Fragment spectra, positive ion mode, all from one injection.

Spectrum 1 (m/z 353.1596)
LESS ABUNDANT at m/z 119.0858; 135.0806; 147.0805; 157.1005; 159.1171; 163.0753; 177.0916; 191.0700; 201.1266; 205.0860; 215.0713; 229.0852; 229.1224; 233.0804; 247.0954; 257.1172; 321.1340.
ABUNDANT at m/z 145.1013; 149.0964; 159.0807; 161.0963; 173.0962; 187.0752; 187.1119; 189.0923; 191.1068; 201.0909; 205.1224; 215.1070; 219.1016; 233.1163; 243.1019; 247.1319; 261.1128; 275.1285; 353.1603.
C18H25O7+; most likely C18H24O7 as [M+H]+. No structure assigned. Estimated probability 0.88. Elutes at 6.8 min.
Annotated peaks: 119.0858: C9H11+; 135.0806: C9H11O+; 145.1013: C11H13+; 147.0805: C10H11O+; 149.0964: C10H13O+; 159.0807: C11H11O+; 159.1171: C12H15+; 161.0963: C11H13O+; 163.0753: C10H11O2+; 173.0962: C12H13O+; 177.0916: C11H13O2+; 187.0752: C12H11O2+; 187.1119: C13H15O+; 189.0923: C12H13O2+; 191.0700: C11H11O3+; 191.1068: C12H15O2+; 201.0909: C13H13O2+; 205.0860: C12H13O3+; 205.1224: C13H17O2+; 215.1070: C14H15O2+; 219.1016: C13H15O3+; 229.1224: C15H17O2+; 233.0804: C13H13O4+; 243.1019: C15H15O3+; 257.1172: C16H17O3+ loss of C2H8O4; 261.1128: C15H17O4+ loss of C3H8O3; 275.1285: C16H19O4+ loss of C2H6O3; 321.1340: C17H21O6+ loss of CH4O; 353.1603: precursor

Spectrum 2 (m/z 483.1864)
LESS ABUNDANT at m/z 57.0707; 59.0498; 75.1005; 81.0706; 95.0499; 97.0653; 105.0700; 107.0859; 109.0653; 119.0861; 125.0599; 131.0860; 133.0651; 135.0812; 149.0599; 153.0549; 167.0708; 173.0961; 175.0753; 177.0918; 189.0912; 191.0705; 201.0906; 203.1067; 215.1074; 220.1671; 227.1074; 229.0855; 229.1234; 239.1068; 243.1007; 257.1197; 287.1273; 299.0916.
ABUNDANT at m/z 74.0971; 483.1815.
Low-mass fragments fit 173.0961 C12H13O+, 167.0708 C9H11O3+, 153.0549 C8H9O3+, 135.0812 C9H11O+, 131.0860 C10H11+, 125.0599 C7H9O2+, 119.0861 C9H11+, 109.0653 C7H9O+, 107.0859 C8H11+, 105.0700 C8H9+, 97.0653 C6H9O+. No formula scored well. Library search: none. Elutes at 6.9 min.

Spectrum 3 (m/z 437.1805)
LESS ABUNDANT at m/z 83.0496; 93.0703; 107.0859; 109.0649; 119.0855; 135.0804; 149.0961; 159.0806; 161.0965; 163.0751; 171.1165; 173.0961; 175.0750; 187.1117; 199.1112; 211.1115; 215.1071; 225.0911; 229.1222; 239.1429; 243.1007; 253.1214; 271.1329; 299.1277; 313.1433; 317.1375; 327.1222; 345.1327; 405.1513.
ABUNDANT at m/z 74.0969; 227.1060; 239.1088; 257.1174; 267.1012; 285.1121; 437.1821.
Ion formula probably C22H29O9+. Estimated probability 0.59. Elutes at 6.9 min.
Annotated peaks: 83.0496: C5H7O+; 93.0703: C7H9+; 107.0859: C8H11+; 109.0649: C7H9O+; 119.0855: C9H11+; 135.0804: C9H11O+; 149.0961: C10H13O+; 159.0806: C11H11O+; 161.0965: C11H13O+; 163.0751: C10H11O2+; 171.1165: C13H15+; 173.0961: C12H13O+; 175.0750: C11H11O2+; 187.1117: C13H15O+; 199.1112: C14H15O+; 211.1115: C15H15O+; 215.1071: C14H15O2+; 225.0911: C15H13O2+; 229.1222: C15H17O2+; 239.1429: C17H19O+; 257.1174: C16H17O3+; 271.1329: C17H19O3+; 285.1121: C17H17O4+; 299.1277: C18H19O4+; 313.1433: C19H21O4+; 437.1821: precursor

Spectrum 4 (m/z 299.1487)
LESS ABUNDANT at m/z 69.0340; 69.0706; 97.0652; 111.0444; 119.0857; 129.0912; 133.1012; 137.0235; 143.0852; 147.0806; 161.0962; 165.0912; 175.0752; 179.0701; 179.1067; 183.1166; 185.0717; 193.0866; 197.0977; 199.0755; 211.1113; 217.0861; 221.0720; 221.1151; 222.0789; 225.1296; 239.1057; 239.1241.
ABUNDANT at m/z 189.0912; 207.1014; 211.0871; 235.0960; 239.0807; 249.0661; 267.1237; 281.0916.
Ion formula probably C15H23O6+. Estimated probability 0.67. Elutes at 6.9 min.
Annotated peaks: 69.0340: C4H5O+; 69.0706: C5H9+; 97.0652: C6H9O+; 111.0444: C6H7O2+; 119.0857: C9H11+; 129.0912: C7H13O2+; 133.1012: C10H13+; 137.0235: C7H5O3+; 143.0852: C11H11+; 147.0806: C10H11O+; 161.0962: C11H13O+; 165.0912: C10H13O2+; 179.0701: C10H11O3+; 179.1067: C11H15O2+; 183.1166: C14H15+; 189.0912: C12H13O2+; 193.0866: C11H13O3+; 199.0755: C13H11O2+; 207.1014: C12H15O3+ loss of C3H8O3; 217.0861: C13H13O3+ loss of C2H10O3; 235.0960: C13H15O4+ loss of C2H8O2; 267.1237: C14H19O5+ loss of CH4O

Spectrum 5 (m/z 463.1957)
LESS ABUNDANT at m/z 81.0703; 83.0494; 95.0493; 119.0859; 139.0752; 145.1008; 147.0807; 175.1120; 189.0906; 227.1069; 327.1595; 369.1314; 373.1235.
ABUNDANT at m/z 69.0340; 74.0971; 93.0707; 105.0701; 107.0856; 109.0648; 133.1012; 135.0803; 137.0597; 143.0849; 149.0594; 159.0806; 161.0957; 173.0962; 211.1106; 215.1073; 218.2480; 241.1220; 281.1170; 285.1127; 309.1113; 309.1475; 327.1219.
Low-mass fragments fit 135.0803 C9H11O+, 133.1012 C10H13+, 119.0859 C9H11+, 109.0648 C7H9O+, 107.0856 C8H11+, 105.0701 C8H9+, 95.0493 C6H7O+, 83.0494 C5H7O+, 81.0703 C6H9+, 69.0340 C4H5O+. No formula scored well. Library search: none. Elutes at 6.9 min.

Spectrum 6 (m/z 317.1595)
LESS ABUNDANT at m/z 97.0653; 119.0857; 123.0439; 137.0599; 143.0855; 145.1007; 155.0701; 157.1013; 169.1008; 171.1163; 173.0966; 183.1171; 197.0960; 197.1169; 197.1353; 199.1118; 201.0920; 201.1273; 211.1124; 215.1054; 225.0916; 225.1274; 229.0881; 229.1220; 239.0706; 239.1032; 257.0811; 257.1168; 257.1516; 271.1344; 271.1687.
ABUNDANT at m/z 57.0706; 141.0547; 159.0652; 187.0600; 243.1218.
Composition C15H25O7+; not identified further. A better scan would help confirm this. Estimated probability 0.93. Elutes at 7.0 min.
Annotated peaks: 57.0706: C4H9+; 97.0653: C6H9O+; 119.0857: C9H11+; 123.0439: C7H7O2+; 137.0599: C8H9O2+; 141.0547: C7H9O3+; 143.0855: C11H11+; 145.1007: C11H13+; 155.0701: C8H11O3+; 157.1013: C12H13+; 159.0652: C7H11O4+; 169.1008: C13H13+; 171.1163: C13H15+; 173.0966: C12H13O+; 183.1171: C14H15+; 187.0600: C8H11O5+; 197.0960: C14H13O+; 197.1169: C11H17O3+; 199.1118: C14H15O+; 201.0920: C13H13O2+; 201.1273: C14H17O+

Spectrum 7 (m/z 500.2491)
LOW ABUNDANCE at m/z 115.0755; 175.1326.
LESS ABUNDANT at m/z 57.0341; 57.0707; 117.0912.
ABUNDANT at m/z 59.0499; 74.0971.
Ion formula probably C24H38NO10+. This spectrum alone may not be enough to confirm it. Estimated probability 0.75. Elutes at 7.0 min.
Annotated peaks: 57.0341: C3H5O+; 57.0707: C4H9+; 59.0499: C3H7O+; 117.0912: C6H13O2+

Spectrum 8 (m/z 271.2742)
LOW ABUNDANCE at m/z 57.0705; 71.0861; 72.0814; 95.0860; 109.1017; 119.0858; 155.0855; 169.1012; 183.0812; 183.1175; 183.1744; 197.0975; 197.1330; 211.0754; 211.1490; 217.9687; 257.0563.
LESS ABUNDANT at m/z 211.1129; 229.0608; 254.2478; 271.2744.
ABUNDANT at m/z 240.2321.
[M+H]+ of C16H34N2O; a weak lead is N-[3-(methylamino)propyl]dodecanamide, CCCCCCCCCCCC(=O)NCCCNC or something close to it. Estimated probability 0.62. Elutes at 7.0 min.
Possible structures for C16H34N2O [M+H]+ (probability): N-[3-(methylamino)propyl]dodecanamide, CCCCCCCCCCCC(=O)NCCCNC: 0.62; other: 0.38
Annotated peaks: 72.0814: C4H10N+; 183.1744: C12H23O+ loss of C4H12N2; 240.2321: C15H30NO+ loss of CH5N; 254.2478: C16H32NO+ loss of NH3; 271.2744: precursor

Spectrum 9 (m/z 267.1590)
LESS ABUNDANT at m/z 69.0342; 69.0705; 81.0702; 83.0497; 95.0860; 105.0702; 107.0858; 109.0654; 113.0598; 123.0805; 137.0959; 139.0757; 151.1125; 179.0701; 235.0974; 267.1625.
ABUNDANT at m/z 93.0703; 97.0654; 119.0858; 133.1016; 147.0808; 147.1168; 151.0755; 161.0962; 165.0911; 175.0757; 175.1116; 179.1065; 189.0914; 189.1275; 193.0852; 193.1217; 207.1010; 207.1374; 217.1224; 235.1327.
Composition C15H23O4+; not identified further. Estimated probability 1.00. Elutes at 7.0 min.
Annotated peaks: 69.0342: C4H5O+; 69.0705: C5H9+; 81.0702: C6H9+; 83.0497: C5H7O+; 93.0703: C7H9+; 95.0860: C7H11+; 97.0654: C6H9O+; 105.0702: C8H9+; 107.0858: C8H11+; 109.0654: C7H9O+; 113.0598: C6H9O2+; 119.0858: C9H11+; 123.0805: C8H11O+; 133.1016: C10H13+; 137.0959: C9H13O+; 139.0757: C8H11O2+; 147.0808: C10H11O+; 147.1168: C11H15+; 151.0755: C9H11O2+; 151.1125: C10H15O+; 161.0962: C11H13O+; 165.0911: C10H13O2+; 175.1116: C12H15O+ loss of C3H8O3; 179.0701: C10H11O3+ loss of C5H12O; 179.1065: C11H15O2+ loss of C4H8O2; 189.0914: C12H13O2+ loss of C3H10O2; 189.1275: C13H17O+ loss of C2H6O3; 193.1217: C12H17O2+ loss of C3H6O2; 217.1224: C14H17O2+ loss of CH6O2; 235.1327: C14H19O3+ loss of CH4O; 267.1625: precursor

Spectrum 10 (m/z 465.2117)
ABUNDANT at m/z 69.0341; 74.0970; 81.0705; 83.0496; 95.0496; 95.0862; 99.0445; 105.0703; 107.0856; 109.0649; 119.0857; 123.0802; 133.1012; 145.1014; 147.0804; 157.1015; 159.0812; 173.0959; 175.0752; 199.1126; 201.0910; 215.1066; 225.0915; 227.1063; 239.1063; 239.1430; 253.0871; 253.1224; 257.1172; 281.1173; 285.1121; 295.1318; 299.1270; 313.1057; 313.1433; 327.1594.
Ion formula probably C24H33O9+. Estimated probability 0.58. Elutes at 7.1 min.
Possible structures for C24H32O9 [M+H]+ (probability): Renillafoulin A, CC(=O)OC1CCC(C)=CC2OC(=O)C(C)C2(O)C(OC(C)=O)C2C(C)(O)C(=O)C=CC12C: 0.19; other: 0.81
Annotated peaks: 69.0341: C4H5O+; 81.0705: C6H9+; 83.0496: C5H7O+; 95.0496: C6H7O+; 95.0862: C7H11+; 99.0445: C5H7O2+; 105.0703: C8H9+; 107.0856: C8H11+; 109.0649: C7H9O+; 119.0857: C9H11+; 123.0802: C8H11O+; 133.1012: C10H13+; 145.1014: C11H13+; 147.0804: C10H11O+; 157.1015: C12H13+; 159.0812: C11H11O+; 173.0959: C12H13O+; 175.0752: C11H11O2+; 199.1126: C14H15O+; 201.0910: C13H13O2+; 215.1066: C14H15O2+; 225.0915: C15H13O2+; 227.1063: C15H15O2+; 239.1063: C16H15O2+; 239.1430: C17H19O+; 253.0871: C16H13O3+; 253.1224: C17H17O2+; 257.1172: C16H17O3+; 285.1121: C17H17O4+; 313.1433: C19H21O4+; 327.1594: C20H23O4+

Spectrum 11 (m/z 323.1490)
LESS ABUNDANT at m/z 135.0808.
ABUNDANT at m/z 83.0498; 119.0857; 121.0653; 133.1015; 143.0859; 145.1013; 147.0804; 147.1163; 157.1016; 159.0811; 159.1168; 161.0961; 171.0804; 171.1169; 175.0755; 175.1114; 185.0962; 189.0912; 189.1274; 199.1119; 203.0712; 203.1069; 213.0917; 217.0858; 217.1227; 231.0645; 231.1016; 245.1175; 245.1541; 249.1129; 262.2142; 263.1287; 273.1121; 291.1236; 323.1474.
Losses from the precursor: CH4O to 291.1236, C2H4O2 to 263.1287, C6H10O5 to 161.0961, C6H12O6 to 143.0859. Ranked ion formulas (unconfirmed): C17H23O6+ 0.83. If right, neutral C17H22O6, [M+H]+. If C17H23O6+: assigned ions: 291.1236 C16H19O5+, 273.1121 C16H17O4+, 263.1287 C15H19O4+, 249.1129 C14H17O4+, 245.1541 C16H21O2+, 245.1175 C15H17O3+, 231.1016 C14H15O3+, 217.1227 C14H17O2+, 217.0858 C13H13O3+, 213.0917 C14H13O2+, 203.1069 C13H15O2+, 203.0712 C12H11O3+, 199.1119 C14H15O+, 189.1274 C13H17O+, 189.0912 C12H13O2+, 185.0962 C13H13O+, 175.1114 C12H15O+, 175.0755 C11H11O2+, 171.1169 C13H15+, 171.0804 C12H11O+, 161.0961 C11H13O+, 159.1168 C12H15+, 159.0811 C11H11O+, 157.1016 C12H13+, 147.1163 C11H15+, 147.0804 C10H11O+, 145.1013 C11H13+, 143.0859 C11H11+, 135.0808 C9H11O+, 133.1015 C10H13+, 121.0653 C8H9O+, 119.0857 C9H11+, 83.0498 C5H7O+. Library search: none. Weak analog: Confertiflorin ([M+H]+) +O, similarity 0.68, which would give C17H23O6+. Elutes at 7.1 min.

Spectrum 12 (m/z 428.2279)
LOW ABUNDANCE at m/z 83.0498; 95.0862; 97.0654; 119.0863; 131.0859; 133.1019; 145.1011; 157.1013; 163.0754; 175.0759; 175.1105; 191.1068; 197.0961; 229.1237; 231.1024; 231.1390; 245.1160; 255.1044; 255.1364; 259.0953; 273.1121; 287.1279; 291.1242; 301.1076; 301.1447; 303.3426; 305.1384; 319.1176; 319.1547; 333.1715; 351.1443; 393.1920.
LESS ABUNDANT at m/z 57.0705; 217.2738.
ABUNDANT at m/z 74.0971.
Ion formula probably C21H34NO8+. Estimated probability 0.84. Elutes at 7.1 min.
Annotated peaks: 57.0705: C4H9+

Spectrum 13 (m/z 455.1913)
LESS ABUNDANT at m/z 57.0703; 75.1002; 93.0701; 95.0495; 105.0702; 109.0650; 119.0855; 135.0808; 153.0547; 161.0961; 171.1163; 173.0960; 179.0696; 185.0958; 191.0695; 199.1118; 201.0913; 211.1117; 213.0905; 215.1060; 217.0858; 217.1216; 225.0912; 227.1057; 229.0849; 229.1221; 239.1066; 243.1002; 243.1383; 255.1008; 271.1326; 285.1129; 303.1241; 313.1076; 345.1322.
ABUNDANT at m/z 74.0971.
Ion formula probably C22H31O10+. Estimated probability 0.57. Elutes at 7.1 min.
Annotated peaks: 57.0703: C4H9+; 93.0701: C7H9+; 95.0495: C6H7O+; 105.0702: C8H9+; 109.0650: C7H9O+; 119.0855: C9H11+; 135.0808: C9H11O+; 153.0547: C8H9O3+; 161.0961: C11H13O+; 171.1163: C13H15+; 173.0960: C12H13O+; 185.0958: C13H13O+; 199.1118: C14H15O+; 201.0913: C13H13O2+; 211.1117: C15H15O+; 213.0905: C14H13O2+; 217.0858: C13H13O3+; 225.0912: C15H13O2+; 229.1221: C15H17O2+; 239.1066: C16H15O2+; 243.1383: C16H19O2+; 271.1326: C17H19O3+; 303.1241: C17H19O5+

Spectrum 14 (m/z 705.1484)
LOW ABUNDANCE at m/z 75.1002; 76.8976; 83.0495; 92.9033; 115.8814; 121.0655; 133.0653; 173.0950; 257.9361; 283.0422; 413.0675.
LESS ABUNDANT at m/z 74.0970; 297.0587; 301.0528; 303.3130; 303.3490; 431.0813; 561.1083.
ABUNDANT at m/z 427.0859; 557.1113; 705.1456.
Low-mass fragments fit 121.0655 C8H9O+, 83.0495 C5H7O+, 74.0970 C4H12N+. No formula scored well. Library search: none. Elutes at 7.2 min.

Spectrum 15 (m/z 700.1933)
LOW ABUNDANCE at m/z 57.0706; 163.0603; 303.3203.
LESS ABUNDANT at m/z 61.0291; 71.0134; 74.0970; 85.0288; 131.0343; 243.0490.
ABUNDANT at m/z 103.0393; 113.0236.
C26H38NO21+; most likely C26H34O21 as [M+NH4]+. No structure assigned. Estimated probability 0.87. Elutes at 7.2 min.
Annotated peaks: 61.0291: C2H5O2+; 71.0134: C3H3O2+; 85.0288: C4H5O2+; 103.0393: C4H7O3+; 113.0236: C5H5O3+; 131.0343: C5H7O4+; 163.0603: C6H11O5+

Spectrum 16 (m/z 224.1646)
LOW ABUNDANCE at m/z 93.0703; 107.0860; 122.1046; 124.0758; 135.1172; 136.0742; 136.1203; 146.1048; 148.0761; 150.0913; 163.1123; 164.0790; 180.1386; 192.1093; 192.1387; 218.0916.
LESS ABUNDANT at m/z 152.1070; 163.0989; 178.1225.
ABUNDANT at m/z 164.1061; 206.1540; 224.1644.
C13H22NO2+; most likely C13H21NO2 as [M+H]+. No structure assigned. Estimated probability 0.84. Elutes at 7.3 min.
Annotated peaks: 150.0913: C9H12NO+ loss of C4H10O; 152.1070: C9H14NO+ loss of C4H8O; 178.1225: C11H16NO+ loss of C2H6O; 206.1540: C13H20NO+ loss of H2O; 224.1644: precursor

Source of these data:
Source given for the study: environmental samples
MS platform: Q Exactive HF
Preparation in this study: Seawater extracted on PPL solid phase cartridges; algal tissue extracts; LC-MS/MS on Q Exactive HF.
Run details: setting: kelp forest site 1; material: seawater dissolved organic matter; extract: PPL solid phase extraction; water position: Benthos
Project: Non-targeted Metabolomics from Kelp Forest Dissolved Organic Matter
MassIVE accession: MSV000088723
